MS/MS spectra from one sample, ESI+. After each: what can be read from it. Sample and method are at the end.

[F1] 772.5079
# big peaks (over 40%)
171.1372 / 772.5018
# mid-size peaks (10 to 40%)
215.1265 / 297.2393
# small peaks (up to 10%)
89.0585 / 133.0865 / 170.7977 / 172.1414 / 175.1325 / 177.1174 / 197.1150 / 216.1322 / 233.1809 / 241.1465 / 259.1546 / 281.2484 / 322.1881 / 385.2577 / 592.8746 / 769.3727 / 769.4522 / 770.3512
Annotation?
Likely formula C37H70O15 ([M+NH4]+, ion C37H74NO15+). A better scan would help confirm this. Confidence 0.72. Retention 5.9 min.
Fragment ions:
  772.5018 precursor
  385.2577 C21H37O6+
  281.2484 C18H33O2+
  259.1546 C13H23O5+
  215.1265 C11H19O4+
  175.1325 C9H19O3+
  171.1372 C10H19O2+

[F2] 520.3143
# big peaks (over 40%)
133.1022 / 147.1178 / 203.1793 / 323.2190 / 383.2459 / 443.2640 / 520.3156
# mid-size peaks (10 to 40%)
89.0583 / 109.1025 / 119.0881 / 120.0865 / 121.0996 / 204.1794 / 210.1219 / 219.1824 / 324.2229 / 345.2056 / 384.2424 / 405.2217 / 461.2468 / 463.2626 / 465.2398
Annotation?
Best ion formula, uncertain: C25H46NO10+. A better scan would help confirm this. Retention 5.9 min.

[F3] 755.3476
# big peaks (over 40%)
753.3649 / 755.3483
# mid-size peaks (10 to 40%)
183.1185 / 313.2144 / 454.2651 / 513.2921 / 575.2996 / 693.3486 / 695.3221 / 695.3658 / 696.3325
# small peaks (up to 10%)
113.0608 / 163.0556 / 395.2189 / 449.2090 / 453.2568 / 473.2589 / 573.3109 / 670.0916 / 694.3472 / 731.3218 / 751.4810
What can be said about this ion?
Best ion formula, uncertain: C35H56NaO16+. Another ion of the same compound would help confirm this. Retention 5.8 min.

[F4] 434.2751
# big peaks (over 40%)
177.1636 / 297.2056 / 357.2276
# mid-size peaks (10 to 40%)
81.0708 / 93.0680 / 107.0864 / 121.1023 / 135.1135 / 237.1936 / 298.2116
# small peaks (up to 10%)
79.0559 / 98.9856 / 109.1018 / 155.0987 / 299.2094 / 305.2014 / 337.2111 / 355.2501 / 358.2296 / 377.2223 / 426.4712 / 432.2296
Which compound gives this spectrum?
Best ion formula, uncertain: C21H40NO8+. A better scan would help confirm this. Confidence 0.79. Retention 5.8 min.
Fragment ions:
  357.2276 C19H33O6+ (loss of C2H7NO2)
  297.2056 C17H29O4+
  177.1636 C13H21+
  109.1018 C8H13+

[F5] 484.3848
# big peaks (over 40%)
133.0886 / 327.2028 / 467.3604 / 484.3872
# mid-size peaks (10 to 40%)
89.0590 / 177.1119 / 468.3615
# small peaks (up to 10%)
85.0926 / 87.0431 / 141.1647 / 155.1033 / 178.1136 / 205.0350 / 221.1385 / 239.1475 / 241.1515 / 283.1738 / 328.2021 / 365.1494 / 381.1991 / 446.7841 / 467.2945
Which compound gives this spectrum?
By mass alone: 89.0590 C4H9O2+, 87.0431 C4H7O2+. Tentative formulas, best first: C23H55N3O5P+ (score 0.21, explains 60%). Retention 5.9 min.

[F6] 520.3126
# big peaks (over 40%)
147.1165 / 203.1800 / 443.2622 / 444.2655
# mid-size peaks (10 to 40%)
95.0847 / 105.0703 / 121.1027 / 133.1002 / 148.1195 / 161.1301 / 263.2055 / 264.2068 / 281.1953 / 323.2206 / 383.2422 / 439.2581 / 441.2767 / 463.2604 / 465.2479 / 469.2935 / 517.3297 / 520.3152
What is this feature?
Composition C25H46NO10+; not identified further. A better scan would help confirm this. Confidence 0.93. Retention 5.9 min.
Fragment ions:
  520.3152 precursor
  443.2622 C23H39O8+ (loss of C2H7NO2)
  439.2581 C23H37NO7+•
  383.2422 C21H35O6+
  323.2206 C19H31O4+
  281.1953 C13H29O6+
  264.2068 C17H28O2+•
  203.1800 C15H23+
  147.1165 C11H15+
  105.0703 C8H9+
  95.0847 C7H11+

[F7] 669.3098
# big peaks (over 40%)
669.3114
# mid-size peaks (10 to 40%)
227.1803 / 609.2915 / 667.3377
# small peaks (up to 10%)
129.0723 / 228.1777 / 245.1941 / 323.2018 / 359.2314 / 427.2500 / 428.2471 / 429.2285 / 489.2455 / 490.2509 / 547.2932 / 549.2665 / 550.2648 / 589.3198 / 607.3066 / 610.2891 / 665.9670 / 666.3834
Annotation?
Best ion formula, uncertain: C31H50NaO14+. A better scan would help confirm this. Retention 5.8 min.

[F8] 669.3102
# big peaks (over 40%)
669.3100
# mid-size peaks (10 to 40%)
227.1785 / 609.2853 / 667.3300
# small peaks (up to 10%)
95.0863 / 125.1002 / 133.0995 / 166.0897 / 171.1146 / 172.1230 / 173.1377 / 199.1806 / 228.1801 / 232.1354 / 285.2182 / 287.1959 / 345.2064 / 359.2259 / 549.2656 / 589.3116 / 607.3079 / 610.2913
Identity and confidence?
Best ion formula, uncertain: C31H50NaO14+. Confidence 0.71. Retention 5.8 min.
Fragment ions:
  669.3100 precursor
  609.2853 C29H46NaO12+ (loss of C2H4O2)
  607.3079 C30H48NaO11+ (loss of CH2O3)
  345.2064 C21H29O4+
  287.1959 C17H28NaO2+
  285.2182 C18H30NaO+
  227.1785 C17H23+
  95.0863 C7H11+

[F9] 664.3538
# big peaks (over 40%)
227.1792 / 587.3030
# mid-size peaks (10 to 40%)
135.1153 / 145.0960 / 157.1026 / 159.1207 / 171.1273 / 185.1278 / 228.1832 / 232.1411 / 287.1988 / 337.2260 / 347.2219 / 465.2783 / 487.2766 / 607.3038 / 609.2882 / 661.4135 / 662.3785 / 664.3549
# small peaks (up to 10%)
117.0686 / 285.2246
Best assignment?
Best ion formula, uncertain: C31H54NO14+. Another ion of the same compound would help confirm this. Confidence 0.73. Retention 5.8 min.
Fragment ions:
  664.3549 precursor
  587.3030 C29H47O12+ (loss of C2H7NO2)
  347.2219 C21H31O4+
  337.2260 C19H31NO4+•
  287.1988 C19H27O2+
  227.1792 C17H23+

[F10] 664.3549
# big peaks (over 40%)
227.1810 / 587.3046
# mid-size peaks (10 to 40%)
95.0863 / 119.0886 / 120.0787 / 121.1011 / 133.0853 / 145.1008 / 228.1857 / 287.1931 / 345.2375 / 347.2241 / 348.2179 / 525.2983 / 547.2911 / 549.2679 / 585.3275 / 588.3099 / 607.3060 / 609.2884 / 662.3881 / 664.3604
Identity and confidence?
Best ion formula, uncertain: C31H54NO14+. Another ion of the same compound would help confirm this. Confidence 0.60. Retention 5.8 min.
Fragment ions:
  664.3604 precursor
  587.3046 C29H47O12+ (loss of C2H7NO2)
  585.3275 C30H49O11+ (loss of CH5NO3)
  549.2679 C29H41O10+
  547.2911 C30H43O9+
  348.2179 C20H30NO4+
  347.2241 C24H29NO+•
  145.1008 C11H13+
  121.1011 C9H13+
  95.0863 C7H11+

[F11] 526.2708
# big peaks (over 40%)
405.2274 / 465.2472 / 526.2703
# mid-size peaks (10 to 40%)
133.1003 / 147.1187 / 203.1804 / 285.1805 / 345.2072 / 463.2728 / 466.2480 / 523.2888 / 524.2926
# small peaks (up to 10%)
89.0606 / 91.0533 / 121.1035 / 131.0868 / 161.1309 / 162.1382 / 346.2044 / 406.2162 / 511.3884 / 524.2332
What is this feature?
By mass alone: 91.0533 C7H7+. Retention 5.9 min.

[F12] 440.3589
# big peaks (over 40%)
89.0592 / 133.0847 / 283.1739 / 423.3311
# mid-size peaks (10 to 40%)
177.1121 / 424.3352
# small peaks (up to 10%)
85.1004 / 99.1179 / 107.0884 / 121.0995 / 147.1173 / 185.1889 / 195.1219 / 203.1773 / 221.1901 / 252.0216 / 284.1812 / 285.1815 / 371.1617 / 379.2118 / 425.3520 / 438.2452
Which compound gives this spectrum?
Tentatively CCCCCCCCCCOCCOCCOCCOCCOCCOCCO or a related isomer (C22H46O7, [M+NH4]+). Confidence 0.60. Retention 5.9 min.
Fragment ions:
  423.3311 C22H47O7+ (loss of NH3)
  283.1739 C12H27O7+
  195.1219 C8H19O5+
  147.1173 C11H15+
  89.0592 C4H9O2+
Structure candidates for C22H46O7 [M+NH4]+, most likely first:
  CCCCCCCCCCOCCOCCOCCOCCOCCOCCO: 0.60
  CC(C)CCCCCCCOCCOCCOCCOCCOCCOCCO: 0.05
  CCCCCC(CCC)COCCOCCOCCOCCOCCOCCO: 0.03
  not listed: 0.32

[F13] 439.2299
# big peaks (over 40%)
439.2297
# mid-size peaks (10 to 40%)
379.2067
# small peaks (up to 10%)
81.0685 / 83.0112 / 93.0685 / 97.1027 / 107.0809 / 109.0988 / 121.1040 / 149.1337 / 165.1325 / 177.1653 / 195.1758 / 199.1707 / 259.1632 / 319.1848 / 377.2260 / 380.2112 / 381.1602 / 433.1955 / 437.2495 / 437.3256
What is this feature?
Best ion formula, uncertain: C21H36NaO8+. A better scan would help confirm this. Retention 5.8 min.

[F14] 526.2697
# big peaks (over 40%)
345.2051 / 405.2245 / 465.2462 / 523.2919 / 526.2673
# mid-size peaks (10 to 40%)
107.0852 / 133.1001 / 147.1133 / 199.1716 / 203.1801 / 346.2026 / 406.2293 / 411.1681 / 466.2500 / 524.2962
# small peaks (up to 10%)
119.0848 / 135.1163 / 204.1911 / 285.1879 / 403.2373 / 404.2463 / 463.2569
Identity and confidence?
By mass alone: 135.1163 C10H15+, 119.0848 C9H11+, 107.0852 C8H11+. Retention 5.9 min.

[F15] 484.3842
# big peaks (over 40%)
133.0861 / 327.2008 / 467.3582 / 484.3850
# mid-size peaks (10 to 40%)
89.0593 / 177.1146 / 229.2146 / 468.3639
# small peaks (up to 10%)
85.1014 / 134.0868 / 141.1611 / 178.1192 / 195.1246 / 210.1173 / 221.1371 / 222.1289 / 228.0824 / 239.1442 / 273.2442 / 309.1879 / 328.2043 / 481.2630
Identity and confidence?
Tentatively CCCCCCCCCCOCCOCCOCCOCCOCCOCCOCCO or a related isomer (C24H50O8, [M+NH4]+). Confidence 0.57. Retention 5.9 min.
Fragment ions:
  484.3850 precursor
  467.3582 C24H51O8+ (loss of NH3)
  327.2008 C14H31O8+
  229.2146 C14H29O2+
  221.1371 C10H21O5+
  89.0593 C4H9O2+
  85.1014 C6H13+
Structure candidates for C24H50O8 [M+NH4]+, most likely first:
  CCCCCCCCCCOCCOCCOCCOCCOCCOCCOCCO: 0.57
  CC(C)CCCCCCCOCCOCCOCCOCCOCCOCCOCCO: 0.06
  not listed: 0.37

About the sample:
Organism or sample type: Homo sapiens
MS platform: maXis impact HD
Extract: 90% ethanol-water
Material: stool (fecal swab)
Method: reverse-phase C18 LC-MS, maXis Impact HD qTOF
Dataset: American Gut Phase 1 - Metabolomics
